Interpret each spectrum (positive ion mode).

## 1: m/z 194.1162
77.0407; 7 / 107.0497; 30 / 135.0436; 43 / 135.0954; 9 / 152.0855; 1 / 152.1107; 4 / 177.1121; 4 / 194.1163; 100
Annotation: Neutral losses: C3H9N to 135.0436. Fragments with one fitting formula: 107.0497 C7H7O+. Tentative formulas, best first: C11H16NO2+ 0.27. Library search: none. tR 3.4 min.

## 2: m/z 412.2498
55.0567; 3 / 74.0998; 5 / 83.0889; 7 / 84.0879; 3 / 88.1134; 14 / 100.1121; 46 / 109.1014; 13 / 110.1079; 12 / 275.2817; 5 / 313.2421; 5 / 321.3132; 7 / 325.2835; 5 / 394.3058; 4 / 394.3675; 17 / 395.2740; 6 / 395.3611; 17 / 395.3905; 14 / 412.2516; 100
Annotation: Fragments with one fitting formula: 109.1014 C8H13+, 100.1121 C6H14N+, 88.1134 C5H14N+. No confident formula. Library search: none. tR 4.5 min.

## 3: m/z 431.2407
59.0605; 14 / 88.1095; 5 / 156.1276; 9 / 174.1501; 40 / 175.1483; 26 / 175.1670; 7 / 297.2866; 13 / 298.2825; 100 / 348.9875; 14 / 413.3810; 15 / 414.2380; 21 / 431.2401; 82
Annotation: Fragments with one fitting formula: 174.1501 C9H20NO2+, 59.0605 C2H7N2+. No confident formula. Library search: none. tR 4.0 min.

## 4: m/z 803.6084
203.1430; 3 / 204.1473; 3 / 219.1747; 100 C15H23O+ / 220.1779; 89 / 221.1811; 33 / 620.4756; 7 / 730.4694; 8 / 744.4655; 8 / 786.5325; 45
Annotation: Tentatively the lipid SM 42:7;O2 (C47H83N2O6P, [M+H]+). This ion alone may not settle the call. tR 5.6 min.

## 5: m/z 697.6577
184.0717; 2 / 360.3222; 100 C22H43NNaO+ / 582.5449; 3 / 697.6534; 12 C44H86N2NaO2+ precursor
Annotation: Ion formula probably C44H86N2NaO2+. tR 4.5 min.

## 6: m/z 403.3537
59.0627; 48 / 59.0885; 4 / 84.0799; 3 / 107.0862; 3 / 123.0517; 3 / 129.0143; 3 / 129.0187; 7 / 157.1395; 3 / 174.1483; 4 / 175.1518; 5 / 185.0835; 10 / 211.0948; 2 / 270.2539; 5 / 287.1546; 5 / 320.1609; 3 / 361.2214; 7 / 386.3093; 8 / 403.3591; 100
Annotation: Fragments with one fitting formula: 107.0862 C8H11+, 84.0799 C5H10N+. No confident formula. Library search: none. tR 3.1 min.

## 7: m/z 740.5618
184.0737; 14 C5H15NO4P+ / 557.5082; 3 / 599.5031; 39 C39H67O4+ (loss of C3H12NO3P) / 681.5023; 6 / 729.5919; 1 / 740.5565; 100 C42H79NO7P+ precursor
Annotation: Ion formula probably C42H79NO7P+. A better scan would help confirm this. tR 6.0 min.

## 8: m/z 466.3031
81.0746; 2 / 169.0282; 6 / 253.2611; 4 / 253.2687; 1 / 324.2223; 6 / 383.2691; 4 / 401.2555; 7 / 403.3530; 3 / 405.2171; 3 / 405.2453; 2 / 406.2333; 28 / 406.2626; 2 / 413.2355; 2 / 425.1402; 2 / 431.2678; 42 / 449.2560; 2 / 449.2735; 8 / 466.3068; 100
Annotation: Neutral losses: H2O + NH3 to 431.2678. Tentative formulas, best first: C26H41N3NaO3+ 0.10. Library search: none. tR 3.2 min.

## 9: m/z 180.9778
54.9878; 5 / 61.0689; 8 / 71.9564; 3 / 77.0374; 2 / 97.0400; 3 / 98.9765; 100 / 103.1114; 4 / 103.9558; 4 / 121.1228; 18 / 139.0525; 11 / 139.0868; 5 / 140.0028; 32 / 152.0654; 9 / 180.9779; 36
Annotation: Reads as inorganic or metal-containing ion. tR 3.6 min.

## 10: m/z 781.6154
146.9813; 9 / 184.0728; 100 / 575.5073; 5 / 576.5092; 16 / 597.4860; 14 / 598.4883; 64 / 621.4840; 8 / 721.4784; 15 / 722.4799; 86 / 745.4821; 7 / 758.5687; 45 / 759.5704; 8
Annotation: [M+H]+ of SM 40:4;O2, C45H85N2O6P. tR 6.2 min.

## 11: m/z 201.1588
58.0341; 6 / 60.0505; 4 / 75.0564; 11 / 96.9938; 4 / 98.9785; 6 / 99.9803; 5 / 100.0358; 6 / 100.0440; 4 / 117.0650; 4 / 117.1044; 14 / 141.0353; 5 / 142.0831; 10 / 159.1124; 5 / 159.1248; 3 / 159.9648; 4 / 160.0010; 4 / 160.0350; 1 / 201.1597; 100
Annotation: Neutral losses: C3H6 to 159.1124. Fragments with one fitting formula: 117.0650 C4H9N2O2+. No confident formula. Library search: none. tR 4.5 min.

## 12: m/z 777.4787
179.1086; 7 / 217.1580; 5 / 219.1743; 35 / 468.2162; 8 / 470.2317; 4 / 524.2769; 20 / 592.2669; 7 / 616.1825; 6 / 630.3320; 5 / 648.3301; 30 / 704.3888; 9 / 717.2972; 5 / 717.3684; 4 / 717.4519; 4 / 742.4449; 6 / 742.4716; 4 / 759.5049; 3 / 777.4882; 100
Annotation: Neutral losses: H2O + NH3 to 742.4449. No confident formula. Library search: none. tR 3.9 min.

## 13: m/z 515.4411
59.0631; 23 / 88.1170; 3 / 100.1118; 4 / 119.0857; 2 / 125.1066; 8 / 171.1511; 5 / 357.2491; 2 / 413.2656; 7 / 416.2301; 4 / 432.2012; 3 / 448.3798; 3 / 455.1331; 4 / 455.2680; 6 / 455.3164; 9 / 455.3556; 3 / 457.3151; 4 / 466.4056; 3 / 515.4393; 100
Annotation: Fragments with one fitting formula: 119.0857 C9H11+, 100.1118 C6H14N+. No confident formula. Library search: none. tR 5.1 min.

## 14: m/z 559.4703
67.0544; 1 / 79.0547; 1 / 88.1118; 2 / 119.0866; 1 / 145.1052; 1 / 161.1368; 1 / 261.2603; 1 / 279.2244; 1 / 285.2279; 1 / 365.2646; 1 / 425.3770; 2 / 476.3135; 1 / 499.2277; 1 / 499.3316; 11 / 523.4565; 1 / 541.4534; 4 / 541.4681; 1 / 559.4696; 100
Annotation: Fragments with one fitting formula: 119.0866 C9H11+, 88.1118 C5H14N+, 79.0547 C6H7+, 67.0544 C5H7+. No confident formula. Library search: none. tR 3.5 min.

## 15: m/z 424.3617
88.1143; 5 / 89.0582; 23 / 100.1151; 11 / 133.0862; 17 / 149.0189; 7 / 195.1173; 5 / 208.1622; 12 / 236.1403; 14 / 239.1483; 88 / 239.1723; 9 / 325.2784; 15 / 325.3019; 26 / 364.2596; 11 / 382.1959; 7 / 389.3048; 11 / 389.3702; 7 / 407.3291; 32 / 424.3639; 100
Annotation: [M+NH4]+ of C22H46O6; probably Laureth-5, CCCCCCCCCCCCOCCOCCOCCOCCOCCO or a near isomer. tR 5.6 min.

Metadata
Species: Homo sapiens
Study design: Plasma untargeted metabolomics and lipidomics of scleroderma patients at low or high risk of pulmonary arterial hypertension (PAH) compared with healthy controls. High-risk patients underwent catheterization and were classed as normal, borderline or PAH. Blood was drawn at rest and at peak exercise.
Sample: method: reversed-phase LC-MS, positive mode, QTOF; treatment: rest; clinical group: scleroderma, high risk, borderline pulmonary pressures; material: plasma
Project: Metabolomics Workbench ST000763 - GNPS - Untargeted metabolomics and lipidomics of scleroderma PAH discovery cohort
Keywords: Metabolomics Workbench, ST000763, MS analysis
